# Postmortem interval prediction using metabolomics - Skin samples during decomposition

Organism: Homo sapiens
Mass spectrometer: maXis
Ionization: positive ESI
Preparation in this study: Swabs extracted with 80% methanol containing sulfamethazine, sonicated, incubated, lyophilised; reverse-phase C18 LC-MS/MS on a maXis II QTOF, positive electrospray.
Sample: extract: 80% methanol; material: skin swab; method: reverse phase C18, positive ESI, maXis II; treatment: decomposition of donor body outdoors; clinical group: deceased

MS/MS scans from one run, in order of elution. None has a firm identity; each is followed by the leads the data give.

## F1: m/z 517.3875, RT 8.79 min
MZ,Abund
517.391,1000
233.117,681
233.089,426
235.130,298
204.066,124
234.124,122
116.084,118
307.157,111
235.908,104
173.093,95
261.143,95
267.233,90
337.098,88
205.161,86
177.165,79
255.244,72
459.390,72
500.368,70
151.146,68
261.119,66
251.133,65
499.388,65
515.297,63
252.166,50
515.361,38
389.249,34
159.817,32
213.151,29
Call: Likely formula C30H54O5 ([M+Na]+, ion C30H54NaO5+). This scan alone may not settle the call. Estimated probability 0.82.
Peak formulas, by exact mass: 173.093 C10H14NaO+ | 177.165 C13H21+ | 235.130 C12H20NaO3+ | 267.233 C17H31O2+ | 517.391 precursor

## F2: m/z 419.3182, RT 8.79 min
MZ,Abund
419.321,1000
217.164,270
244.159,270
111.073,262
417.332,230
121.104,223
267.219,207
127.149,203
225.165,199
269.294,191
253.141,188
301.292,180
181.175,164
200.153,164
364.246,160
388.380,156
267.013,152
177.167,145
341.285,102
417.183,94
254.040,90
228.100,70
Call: Ion formula probably C26H43O4+. This scan alone may not settle the call. Much of the strong signal is not assigned to this ion.

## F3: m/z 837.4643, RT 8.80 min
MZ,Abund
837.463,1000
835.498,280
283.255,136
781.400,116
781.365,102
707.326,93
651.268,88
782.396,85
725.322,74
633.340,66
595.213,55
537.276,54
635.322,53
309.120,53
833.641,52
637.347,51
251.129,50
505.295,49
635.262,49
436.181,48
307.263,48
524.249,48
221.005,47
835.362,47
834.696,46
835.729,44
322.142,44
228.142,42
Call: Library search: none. No confident formula. Mass differences fit C4H8 to 781.400.
